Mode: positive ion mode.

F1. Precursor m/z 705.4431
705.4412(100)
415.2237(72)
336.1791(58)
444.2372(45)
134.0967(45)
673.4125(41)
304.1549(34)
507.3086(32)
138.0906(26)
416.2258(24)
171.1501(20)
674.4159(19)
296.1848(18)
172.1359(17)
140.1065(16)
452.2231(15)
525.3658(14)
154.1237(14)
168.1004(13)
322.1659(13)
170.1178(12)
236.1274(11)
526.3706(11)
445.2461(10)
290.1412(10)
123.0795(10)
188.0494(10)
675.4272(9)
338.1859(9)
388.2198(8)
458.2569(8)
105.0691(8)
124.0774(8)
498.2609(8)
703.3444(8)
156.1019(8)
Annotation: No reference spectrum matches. No confident formula. Small ions: 170.1178 C9H16NO2+, 156.1019 C8H14NO2+, 134.0967 C9H12N+. Observed at 181 s.

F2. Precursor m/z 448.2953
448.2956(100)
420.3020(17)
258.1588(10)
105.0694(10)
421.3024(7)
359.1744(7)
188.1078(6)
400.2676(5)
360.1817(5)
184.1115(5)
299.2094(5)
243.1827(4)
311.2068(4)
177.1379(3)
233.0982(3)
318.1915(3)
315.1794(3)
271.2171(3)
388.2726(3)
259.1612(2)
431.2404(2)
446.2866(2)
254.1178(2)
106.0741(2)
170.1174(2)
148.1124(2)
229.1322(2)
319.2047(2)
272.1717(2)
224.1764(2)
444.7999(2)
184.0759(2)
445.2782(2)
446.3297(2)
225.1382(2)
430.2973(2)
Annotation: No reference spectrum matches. No confident formula. Precursor loses C2H4O2 to 388.2726. Small ions: 170.1174 C9H16NO2+, 148.1124 C10H14N+, 105.0694 C8H9+. Observed at 188 s.

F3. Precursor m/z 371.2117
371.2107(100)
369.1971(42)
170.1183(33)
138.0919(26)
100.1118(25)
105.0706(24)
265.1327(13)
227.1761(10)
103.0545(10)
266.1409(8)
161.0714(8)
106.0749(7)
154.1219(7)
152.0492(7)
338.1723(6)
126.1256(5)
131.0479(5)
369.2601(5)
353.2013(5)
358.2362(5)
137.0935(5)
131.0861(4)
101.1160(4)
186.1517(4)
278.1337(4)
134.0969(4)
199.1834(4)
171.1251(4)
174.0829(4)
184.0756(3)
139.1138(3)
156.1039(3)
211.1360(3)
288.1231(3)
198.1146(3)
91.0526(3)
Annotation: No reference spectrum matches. No confident formula. Precursor loses H2O to 353.2013. Small ions: 138.0919 C8H12NO+, 134.0969 C9H12N+, 131.0861 C10H11+, 103.0545 C8H7+, 100.1118 C6H14N+. Observed at 189 s.

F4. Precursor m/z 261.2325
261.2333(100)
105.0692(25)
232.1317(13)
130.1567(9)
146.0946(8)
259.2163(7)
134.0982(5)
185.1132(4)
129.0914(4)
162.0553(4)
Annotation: Tentative composition C17H29N2+. Observed at 189 s.

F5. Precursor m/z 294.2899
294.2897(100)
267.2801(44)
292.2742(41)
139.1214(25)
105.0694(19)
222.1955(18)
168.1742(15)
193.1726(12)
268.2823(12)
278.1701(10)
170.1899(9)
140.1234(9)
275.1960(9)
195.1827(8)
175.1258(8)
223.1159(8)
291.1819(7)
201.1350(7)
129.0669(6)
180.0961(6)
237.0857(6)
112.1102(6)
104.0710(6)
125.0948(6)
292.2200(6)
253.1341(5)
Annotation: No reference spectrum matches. No confident formula. Precursor loses HCN to 267.2801. Small ions: 170.1899 C11H24N+, 168.1742 C11H22N+. Observed at 191 s.

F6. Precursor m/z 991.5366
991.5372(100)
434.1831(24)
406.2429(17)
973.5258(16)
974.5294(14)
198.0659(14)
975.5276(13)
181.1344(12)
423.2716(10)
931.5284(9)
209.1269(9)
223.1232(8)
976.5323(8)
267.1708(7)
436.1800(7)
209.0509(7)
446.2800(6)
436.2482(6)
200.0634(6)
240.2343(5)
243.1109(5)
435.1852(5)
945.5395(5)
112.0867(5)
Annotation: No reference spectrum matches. No confident formula. Precursor loses H2O to 973.5258. Small ions: 112.0867 C5H10N3+. Observed at 193 s.

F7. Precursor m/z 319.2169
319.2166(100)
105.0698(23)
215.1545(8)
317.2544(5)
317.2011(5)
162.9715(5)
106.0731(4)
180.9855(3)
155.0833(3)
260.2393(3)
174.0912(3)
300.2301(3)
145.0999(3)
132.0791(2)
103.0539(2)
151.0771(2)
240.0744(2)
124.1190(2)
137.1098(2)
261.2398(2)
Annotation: C22H27N2+; most likely C22H26N2 as [M+H]+. No structure assigned. Observed at 194 s.

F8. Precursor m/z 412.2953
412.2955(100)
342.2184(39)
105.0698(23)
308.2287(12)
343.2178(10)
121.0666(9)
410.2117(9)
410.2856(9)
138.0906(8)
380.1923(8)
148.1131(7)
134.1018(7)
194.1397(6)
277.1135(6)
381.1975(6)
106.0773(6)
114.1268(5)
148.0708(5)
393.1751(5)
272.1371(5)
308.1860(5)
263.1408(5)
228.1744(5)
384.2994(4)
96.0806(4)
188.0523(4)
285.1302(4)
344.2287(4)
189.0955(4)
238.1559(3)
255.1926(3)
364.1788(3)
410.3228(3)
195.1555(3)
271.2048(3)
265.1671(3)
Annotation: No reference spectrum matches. No confident formula. Precursor loses CO to 384.2994. Small ions: 105.0698 C8H9+, 96.0806 C6H10N+. Observed at 195 s.

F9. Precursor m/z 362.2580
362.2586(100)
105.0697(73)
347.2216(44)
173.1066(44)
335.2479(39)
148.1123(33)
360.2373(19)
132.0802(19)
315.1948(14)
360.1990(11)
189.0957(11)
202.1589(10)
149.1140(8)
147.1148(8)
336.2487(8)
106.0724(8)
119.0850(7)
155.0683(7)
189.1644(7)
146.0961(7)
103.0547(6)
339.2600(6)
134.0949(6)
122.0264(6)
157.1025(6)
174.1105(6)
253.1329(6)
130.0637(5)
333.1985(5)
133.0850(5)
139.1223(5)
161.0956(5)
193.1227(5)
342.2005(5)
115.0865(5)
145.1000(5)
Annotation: Tentative composition C24H32N3+. Observed at 198 s.
Peaks: 103.0547: C8H7+; 105.0697: C8H9+; 119.0850: C9H11+; 132.0802: C9H10N+; 139.1223: C8H15N2+; 146.0961: C10H12N+; 148.1123: C10H14N+; 173.1066: C11H13N2+; 189.1644: C14H21+; 202.1589: C14H20N+; 335.2479: C23H31N2+; 362.2586: precursor

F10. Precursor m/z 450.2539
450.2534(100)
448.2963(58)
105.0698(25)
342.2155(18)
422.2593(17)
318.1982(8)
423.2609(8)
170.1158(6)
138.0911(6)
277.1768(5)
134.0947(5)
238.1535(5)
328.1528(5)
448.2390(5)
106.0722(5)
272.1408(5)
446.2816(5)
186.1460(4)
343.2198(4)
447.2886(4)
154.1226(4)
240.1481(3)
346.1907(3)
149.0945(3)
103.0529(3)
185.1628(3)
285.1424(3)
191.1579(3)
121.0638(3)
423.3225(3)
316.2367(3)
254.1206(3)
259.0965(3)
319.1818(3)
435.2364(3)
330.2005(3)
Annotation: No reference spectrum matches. No confident formula. Precursor loses CO to 422.2593. Small ions: 154.1226 C9H16NO+, 138.0911 C8H12NO+, 105.0698 C8H9+. Observed at 202 s.

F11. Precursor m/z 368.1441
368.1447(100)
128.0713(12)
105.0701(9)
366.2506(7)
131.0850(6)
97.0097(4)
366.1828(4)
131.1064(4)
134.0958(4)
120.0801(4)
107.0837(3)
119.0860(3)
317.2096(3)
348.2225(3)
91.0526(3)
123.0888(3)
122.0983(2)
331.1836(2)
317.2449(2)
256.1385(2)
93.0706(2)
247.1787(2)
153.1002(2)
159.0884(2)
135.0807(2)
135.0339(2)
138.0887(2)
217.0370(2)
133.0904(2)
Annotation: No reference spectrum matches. No confident formula. Small ions: 135.0807 C9H11O+, 134.0958 C9H12N+, 131.0850 C10H11+, 128.0713 C6H10NO2+, 119.0860 C9H11+, 105.0701 C8H9+, 93.0706 C7H9+. Observed at 205 s.

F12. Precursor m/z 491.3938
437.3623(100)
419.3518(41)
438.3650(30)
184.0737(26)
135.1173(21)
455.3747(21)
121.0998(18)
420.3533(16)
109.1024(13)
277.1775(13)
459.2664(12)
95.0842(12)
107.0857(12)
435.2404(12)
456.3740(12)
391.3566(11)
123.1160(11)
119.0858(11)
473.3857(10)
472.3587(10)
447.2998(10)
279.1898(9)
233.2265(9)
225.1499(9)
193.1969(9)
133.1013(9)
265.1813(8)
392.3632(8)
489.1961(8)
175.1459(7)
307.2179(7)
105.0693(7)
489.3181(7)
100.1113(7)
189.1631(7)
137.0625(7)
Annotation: Tentative composition C27H55O7+. Observed at 205 s.
Peaks: 105.0693: C8H9+; 107.0857: C8H11+; 119.0858: C9H11+; 123.1160: C9H15+; 133.1013: C10H13+; 135.1173: C10H15+; 184.0737: C9H12O4+•; 189.1631: C14H21+; 233.2265: C17H29+; 391.3566: C26H47O2+; 419.3518: C27H47O3+; 437.3623: C27H49O4+; 455.3747: C27H51O5+; 473.3857: C27H53O6+

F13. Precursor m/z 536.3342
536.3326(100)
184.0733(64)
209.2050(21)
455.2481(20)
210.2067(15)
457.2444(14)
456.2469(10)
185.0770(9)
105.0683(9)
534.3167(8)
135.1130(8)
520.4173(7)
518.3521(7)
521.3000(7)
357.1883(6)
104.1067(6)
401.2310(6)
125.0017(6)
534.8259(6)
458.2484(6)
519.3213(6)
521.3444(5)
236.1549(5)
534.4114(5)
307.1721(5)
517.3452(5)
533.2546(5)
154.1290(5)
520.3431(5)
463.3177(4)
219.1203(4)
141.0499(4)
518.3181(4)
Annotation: Likely the lipid PC 18:1 (C26H50NO8P, [M+H]+). Observed at 208 s.

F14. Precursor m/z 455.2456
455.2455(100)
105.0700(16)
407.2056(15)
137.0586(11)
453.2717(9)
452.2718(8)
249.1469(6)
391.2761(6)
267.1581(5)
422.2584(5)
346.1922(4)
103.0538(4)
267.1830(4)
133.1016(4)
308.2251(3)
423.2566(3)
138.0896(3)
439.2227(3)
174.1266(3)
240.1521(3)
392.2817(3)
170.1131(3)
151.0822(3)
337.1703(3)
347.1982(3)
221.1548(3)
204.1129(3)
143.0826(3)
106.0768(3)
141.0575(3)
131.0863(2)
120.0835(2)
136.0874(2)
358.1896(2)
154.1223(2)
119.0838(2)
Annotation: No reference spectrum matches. No confident formula. Small ions: 133.1016 C10H13+, 105.0700 C8H9+, 103.0538 C8H7+. Observed at 210 s.

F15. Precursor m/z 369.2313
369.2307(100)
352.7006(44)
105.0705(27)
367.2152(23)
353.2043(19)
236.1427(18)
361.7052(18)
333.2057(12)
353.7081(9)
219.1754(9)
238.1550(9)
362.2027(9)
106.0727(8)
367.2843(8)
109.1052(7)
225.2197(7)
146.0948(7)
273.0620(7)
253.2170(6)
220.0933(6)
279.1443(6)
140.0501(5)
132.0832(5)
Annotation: Tentative composition C24H30N2Na+. Another ion of the same compound would help confirm this. Observed at 221 s.

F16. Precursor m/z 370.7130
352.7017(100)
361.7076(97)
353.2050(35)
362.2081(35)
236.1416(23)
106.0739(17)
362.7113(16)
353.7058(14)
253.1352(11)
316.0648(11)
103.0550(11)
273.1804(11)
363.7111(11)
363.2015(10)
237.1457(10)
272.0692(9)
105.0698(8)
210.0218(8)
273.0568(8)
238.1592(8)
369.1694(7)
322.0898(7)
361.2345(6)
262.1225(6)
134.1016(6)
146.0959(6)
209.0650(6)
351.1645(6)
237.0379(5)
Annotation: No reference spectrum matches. No confident formula. Precursor loses H2O to 352.7017. Small ions: 146.0959 C10H12N+, 105.0698 C8H9+. Observed at 222 s.

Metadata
Species: Cyanobacteria
MS platform: maXis
Title: Cyanobacteria Plate 32 33 34
Accession: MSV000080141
